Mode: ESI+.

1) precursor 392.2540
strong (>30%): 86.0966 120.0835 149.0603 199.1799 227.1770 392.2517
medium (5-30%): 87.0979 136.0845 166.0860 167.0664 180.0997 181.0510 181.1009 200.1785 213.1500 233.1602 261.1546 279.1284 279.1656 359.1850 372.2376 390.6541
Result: Ion formula probably C21H34N3O4+. RT = 3.0 min.
Ranked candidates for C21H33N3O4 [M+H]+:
- Leu-Leu-Phe, CC(C)CC(N)C(=O)NC(CC(C)C)C(=O)NC(Cc1ccccc1)C(=O)O (0.14)
- Ile-Leu-Phe, CCC(C)C(N)C(=O)NC(CC(C)C)C(=O)NC(Cc1ccccc1)C(=O)O (0.06)
- Leu-Ile-Phe, CCC(C)C(NC(=O)C(N)CC(C)C)C(=O)NC(Cc1ccccc1)C(=O)O (0.05)
- CCCCC(N)C(=O)NC(CC(C)C)C(=O)NC(Cc1ccccc1)C(=O)O (0.05)
- Ile-Ile-Phe, CCC(C)C(N)C(=O)NC(C(=O)NC(Cc1ccccc1)C(=O)O)C(C)CC (0.04)
- other (0.66)
Peak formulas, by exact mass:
- 86.0966 = C5H12N+
- 149.0603 = C9H9O2+
- 166.0860 = C9H12NO2+
- 181.0510 = C9H9O4+
- 181.1009 = C14H13+
- 199.1799 = C11H23N2O+
- 213.1500 = C12H21O3+
- 227.1770 = C12H23N2O2+
- 392.2517 = C21H34N3O4+ (precursor)

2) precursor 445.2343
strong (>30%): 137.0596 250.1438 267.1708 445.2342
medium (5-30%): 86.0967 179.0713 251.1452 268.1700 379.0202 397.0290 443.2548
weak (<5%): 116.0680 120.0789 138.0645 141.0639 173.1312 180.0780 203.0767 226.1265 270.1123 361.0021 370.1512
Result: [M+H]+ of C24H32N2O6; best candidate, uncertain: JBIR-94, COc1cc(CCC(=O)NCCCCNC(=O)CCc2ccc(O)c(OC)c2)ccc1O. Class: Phenols. RT = 3.0 min.
Ranked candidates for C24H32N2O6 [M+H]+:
- JBIR-94, COc1cc(CCC(=O)NCCCCNC(=O)CCc2ccc(O)c(OC)c2)ccc1O (0.57)
- COc1ccc(CCC(=O)NCCCCNC(=O)CCc2ccc(OC)c(O)c2)cc1O (in silico) (0.03)
- other (0.40)
Peak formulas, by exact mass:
- 86.0967 = C5H12N+
- 137.0596 = C8H9O2+
- 173.1312 = C13H17+
- 179.0713 = C10H11O3+
- 250.1438 = C14H20NO3+
- 267.1708 = C14H23N2O3+
- 268.1700 = C18H22NO+
- 270.1123 = C16H16NO3+
- 445.2342 = C24H33N2O6+ (precursor)

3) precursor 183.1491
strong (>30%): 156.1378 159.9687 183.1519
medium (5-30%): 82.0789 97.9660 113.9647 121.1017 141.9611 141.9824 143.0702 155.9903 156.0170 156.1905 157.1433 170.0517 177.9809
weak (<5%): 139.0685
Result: Precursor loses HCN to 156.1378. Low-mass fragments fit 121.1017 C9H13+. No formula scored well. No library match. RT = 3.0 min

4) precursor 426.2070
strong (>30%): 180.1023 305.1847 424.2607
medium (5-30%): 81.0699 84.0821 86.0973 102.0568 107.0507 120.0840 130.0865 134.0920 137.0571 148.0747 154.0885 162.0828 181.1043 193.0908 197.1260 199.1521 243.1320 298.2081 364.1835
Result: Low-mass fragments fit 86.0973 C5H12N+, 84.0821 C5H10N+, 81.0699 C6H9+. No formula scored well. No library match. RT = 3.0 min

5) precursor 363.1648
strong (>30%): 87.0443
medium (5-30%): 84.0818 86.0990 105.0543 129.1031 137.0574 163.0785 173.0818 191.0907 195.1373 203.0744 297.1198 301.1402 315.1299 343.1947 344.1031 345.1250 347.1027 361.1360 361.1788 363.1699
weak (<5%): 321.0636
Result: Likely formula C16H26O9 ([M+H]+, ion C16H27O9+). RT = 3.0 min.
Ranked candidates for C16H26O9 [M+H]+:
- CC(O)CC(=O)OC(C)CC(=O)OC(C)CC(=O)OC(C)CC(=O)O (0.48)
- other (0.52)
Peak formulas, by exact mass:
- 87.0443 = C4H7O2+
- 105.0543 = C4H9O3+
- 173.0818 = C8H13O4+
- 191.0907 = C8H15O5+
- 195.1373 = C12H19O2+
- 297.1198 = C11H21O9+

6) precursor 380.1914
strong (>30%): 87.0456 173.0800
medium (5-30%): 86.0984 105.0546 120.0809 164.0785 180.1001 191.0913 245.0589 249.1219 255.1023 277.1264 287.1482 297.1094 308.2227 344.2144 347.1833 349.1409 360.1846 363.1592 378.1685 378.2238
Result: Ion formula probably C16H30NO9+. RT = 3.0 min.
Ranked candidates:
- CC(O)CC(=O)OC(C)CC(=O)OC(C)CC(=O)OC(C)CC(=O)O as [M+NH4]+ (0.30)
- COC(=O)CCOCC(N)(COCCC(=O)OC)COCCC(=O)OC as [M+H]+ (0.13)
- other (0.57)
Peak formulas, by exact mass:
- 105.0546 = C4H9O3+
- 120.0809 = C8H10N+
- 173.0800 = C8H13O4+
- 191.0913 = C8H15O5+
- 277.1264 = C12H21O7+
- 287.1482 = C14H23O6+

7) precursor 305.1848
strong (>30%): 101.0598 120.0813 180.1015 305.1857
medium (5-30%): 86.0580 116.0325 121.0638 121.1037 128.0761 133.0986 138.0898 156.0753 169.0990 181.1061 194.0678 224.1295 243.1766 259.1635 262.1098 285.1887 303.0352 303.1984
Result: Ion formula probably C17H25N2O3+. A better scan would help confirm this. RT = 3.1 min

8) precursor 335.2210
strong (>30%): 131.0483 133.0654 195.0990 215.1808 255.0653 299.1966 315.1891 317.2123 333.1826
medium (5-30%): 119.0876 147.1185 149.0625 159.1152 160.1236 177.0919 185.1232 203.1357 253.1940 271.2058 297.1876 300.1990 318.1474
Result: Likely formula C20H30O4 ([M+H]+, ion C20H31O4+). Some main peaks are unassigned, so the spectrum may be mixed. RT = 3.1 min

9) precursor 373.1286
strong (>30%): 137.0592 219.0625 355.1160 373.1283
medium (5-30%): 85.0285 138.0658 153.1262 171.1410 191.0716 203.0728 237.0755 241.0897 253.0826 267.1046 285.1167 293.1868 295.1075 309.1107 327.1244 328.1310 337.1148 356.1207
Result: Likely formula C20H20O7 ([M+H]+, ion C20H21O7+). RT = 3.1 min.
Peak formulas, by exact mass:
- 85.0285 = C4H5O2+
- 137.0592 = C8H9O2+
- 191.0716 = C11H11O3+
- 237.0755 = C12H13O5+
- 309.1107 = C19H17O4+
- 327.1244 = C19H19O5+
- 355.1160 = C20H19O6+
- 373.1283 = C20H21O7+ (precursor)

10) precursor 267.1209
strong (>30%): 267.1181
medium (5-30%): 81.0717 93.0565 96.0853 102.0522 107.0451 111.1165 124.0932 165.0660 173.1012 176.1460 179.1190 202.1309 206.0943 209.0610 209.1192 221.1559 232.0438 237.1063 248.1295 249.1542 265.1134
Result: Ion formula probably C12H20NaO5+. This spectrum alone may not be enough to confirm it. RT = 3.2 min

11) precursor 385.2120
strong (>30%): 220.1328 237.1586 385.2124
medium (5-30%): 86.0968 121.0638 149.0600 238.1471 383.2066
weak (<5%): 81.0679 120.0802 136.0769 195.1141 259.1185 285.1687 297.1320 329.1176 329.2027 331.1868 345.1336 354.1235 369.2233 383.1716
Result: Ion formula probably C22H29N2O4+. RT = 3.2 min.
Peak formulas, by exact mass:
- 86.0968 = C5H12N+
- 120.0802 = C8H10N+
- 121.0638 = C8H9O+
- 136.0769 = C8H10NO+
- 149.0600 = C9H9O2+
- 195.1141 = C10H15N2O2+
- 220.1328 = C13H18NO2+
- 237.1586 = C13H21N2O2+

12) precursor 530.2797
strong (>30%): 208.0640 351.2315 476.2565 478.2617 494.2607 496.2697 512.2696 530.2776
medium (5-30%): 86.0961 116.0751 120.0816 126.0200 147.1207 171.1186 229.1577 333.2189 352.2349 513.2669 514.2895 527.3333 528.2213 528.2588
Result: Ion formula probably C26H44NO8S+. RT = 3.2 min.
Ranked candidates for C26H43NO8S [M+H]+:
- CC(C=CC(=O)NCCS(=O)(=O)O)C1CCC2C3C(O)C(O)C4CC(O)CCC4(C)C3CC(O)C12C (0.19)
- CC(CCC(=O)NCCS(=O)(=O)O)C1CCC2C3C(O)C(O)C4CC(=O)CCC4(C)C3CC(O)C12C (0.05)
- other (0.76)
Peak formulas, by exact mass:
- 86.0961 = C5H12N+
- 120.0816 = C8H10N+
- 147.1207 = C8H19S+
- 208.0640 = C7H14NO4S+
- 229.1577 = C16H21O+
- 333.2189 = C24H29O+
- 351.2315 = C24H31O2+
- 494.2607 = C26H40NO6S+
- 512.2696 = C26H42NO7S+
- 530.2776 = C26H44NO8S+ (precursor)

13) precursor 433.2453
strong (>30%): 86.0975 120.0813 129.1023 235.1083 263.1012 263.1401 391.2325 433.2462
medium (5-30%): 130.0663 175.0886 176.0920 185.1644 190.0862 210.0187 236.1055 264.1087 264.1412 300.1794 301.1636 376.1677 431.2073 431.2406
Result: Ion formula probably C22H33N4O5+. This spectrum alone may not be enough to confirm it. RT = 3.2 min.
Peak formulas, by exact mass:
- 86.0975 = C5H12N+
- 120.0813 = C8H10N+
- 129.1023 = C6H13N2O+
- 130.0663 = C9H8N+
- 176.0920 = C7H14NO4+
- 185.1644 = C10H21N2O+
- 190.0862 = C11H12NO2+
- 235.1083 = C12H15N2O3+
- 263.1012 = C13H15N2O4+
- 263.1401 = C14H19N2O3+
- 300.1794 = C15H26NO5+
- 391.2325 = C20H31N4O4+
- 433.2462 = C22H33N4O5+ (precursor)

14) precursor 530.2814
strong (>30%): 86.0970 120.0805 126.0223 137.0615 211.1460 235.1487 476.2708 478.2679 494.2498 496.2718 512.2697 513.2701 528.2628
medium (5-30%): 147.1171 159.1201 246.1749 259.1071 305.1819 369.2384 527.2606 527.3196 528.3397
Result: Precursor loses H2O to 512.2697. Low-mass fragments fit 147.1171 C11H15+, 120.0805 C8H10N+, 86.0970 C5H12N+. No formula scored well. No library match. RT = 3.2 min

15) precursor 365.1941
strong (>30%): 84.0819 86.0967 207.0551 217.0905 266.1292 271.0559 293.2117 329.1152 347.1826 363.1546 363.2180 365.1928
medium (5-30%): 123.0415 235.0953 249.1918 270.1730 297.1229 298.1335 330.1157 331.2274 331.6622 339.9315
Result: Precursor loses H2O to 347.1826. Low-mass fragments fit 86.0967 C5H12N+, 84.0819 C5H10N+. No formula scored well. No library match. RT = 3.2 min

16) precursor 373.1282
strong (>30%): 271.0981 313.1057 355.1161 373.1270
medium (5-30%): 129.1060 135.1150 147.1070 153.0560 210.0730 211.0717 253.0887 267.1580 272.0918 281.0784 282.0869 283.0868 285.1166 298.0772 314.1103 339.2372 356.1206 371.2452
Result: Likely formula C20H20O7 ([M+H]+, ion C20H21O7+). A better scan would help confirm this. RT = 3.2 min.
Peak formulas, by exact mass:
- 153.0560 = C8H9O3+
- 271.0981 = C16H15O4+
- 313.1057 = C18H17O5+
- 355.1161 = C20H19O6+
- 373.1270 = C20H21O7+ (precursor)

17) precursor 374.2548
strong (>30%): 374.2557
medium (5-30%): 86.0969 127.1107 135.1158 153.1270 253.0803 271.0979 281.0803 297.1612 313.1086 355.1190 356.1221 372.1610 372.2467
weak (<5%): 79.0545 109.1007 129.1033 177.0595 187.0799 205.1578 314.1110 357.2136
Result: Low-mass fragments fit 129.1033 C6H13N2O+, 86.0969 C5H12N+, 79.0545 C6H7+. No formula scored well. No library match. RT = 3.3 min

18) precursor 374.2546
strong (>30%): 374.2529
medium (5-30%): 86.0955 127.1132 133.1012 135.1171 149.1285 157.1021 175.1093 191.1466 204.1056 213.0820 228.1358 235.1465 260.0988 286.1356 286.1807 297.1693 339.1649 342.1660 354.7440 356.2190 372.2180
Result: Low-mass fragments fit 157.1021 C12H13+, 135.1171 C10H15+, 133.1012 C10H13+, 86.0955 C5H12N+. No formula scored well. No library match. RT = 3.3 min

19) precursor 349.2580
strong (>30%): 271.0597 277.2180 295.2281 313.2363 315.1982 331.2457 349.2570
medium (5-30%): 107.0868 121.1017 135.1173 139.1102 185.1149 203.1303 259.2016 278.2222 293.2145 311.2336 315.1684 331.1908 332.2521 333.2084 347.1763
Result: Likely formula C18H36O6 ([M+H]+, ion C18H37O6+). RT = 3.3 min.
Ranked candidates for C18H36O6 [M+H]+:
- 9,10,12,13-Tetrahydroxyoctadecanoic acid, CCCCCC(O)C(O)CC(O)C(O)CCCCCCCC(=O)O (0.20)
- Tetrasclerol E, CCCC(O)C(O)CCC(O)C(O)CCCCCCCCC(=O)O (0.06)
- other (0.74)
Peak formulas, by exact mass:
- 107.0868 = C8H11+
- 121.1017 = C9H13+
- 135.1173 = C10H15+
- 277.2180 = C18H29O2+
- 295.2281 = C18H31O3+
- 313.2363 = C18H33O4+
- 331.2457 = C18H35O5+
- 349.2570 = C18H37O6+ (precursor)

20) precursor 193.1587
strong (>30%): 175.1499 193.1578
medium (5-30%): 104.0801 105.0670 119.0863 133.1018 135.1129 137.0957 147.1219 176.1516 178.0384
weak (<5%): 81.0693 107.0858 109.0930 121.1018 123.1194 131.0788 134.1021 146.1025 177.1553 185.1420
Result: The ion is C13H21O+. A better scan would help confirm this. RT = 3.4 min

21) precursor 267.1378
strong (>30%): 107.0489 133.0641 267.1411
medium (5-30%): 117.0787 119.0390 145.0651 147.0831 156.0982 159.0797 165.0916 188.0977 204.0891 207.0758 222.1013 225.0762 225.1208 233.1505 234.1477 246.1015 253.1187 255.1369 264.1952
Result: Ranked ion formulas (unconfirmed): C11H24O5P+ (score 0.13, explains 61%). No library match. RT = 3.4 min

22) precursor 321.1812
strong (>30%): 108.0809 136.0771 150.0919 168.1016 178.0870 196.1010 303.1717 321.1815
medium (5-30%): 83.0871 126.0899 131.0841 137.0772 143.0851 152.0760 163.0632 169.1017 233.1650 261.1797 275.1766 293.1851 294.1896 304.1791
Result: Likely formula C17H24N2O4 ([M+H]+, ion C17H25N2O4+). RT = 3.4 min.
Peak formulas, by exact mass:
- 108.0809 = C7H10N+
- 143.0851 = C11H11+
- 150.0919 = C9H12NO+
- 168.1016 = C9H14NO2+
- 169.1017 = C13H13+
- 178.0870 = C10H12NO2+
- 233.1650 = C14H21N2O+
- 275.1766 = C16H23N2O2+
- 293.1851 = C16H25N2O3+
- 303.1717 = C17H23N2O3+
- 321.1815 = C17H25N2O4+ (precursor)

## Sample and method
Organism or sample type: Mus musculus
MS platform: Bruker impact HD (Q-TOF)
Material: cecum
Time: embryonic day 17.5
Title: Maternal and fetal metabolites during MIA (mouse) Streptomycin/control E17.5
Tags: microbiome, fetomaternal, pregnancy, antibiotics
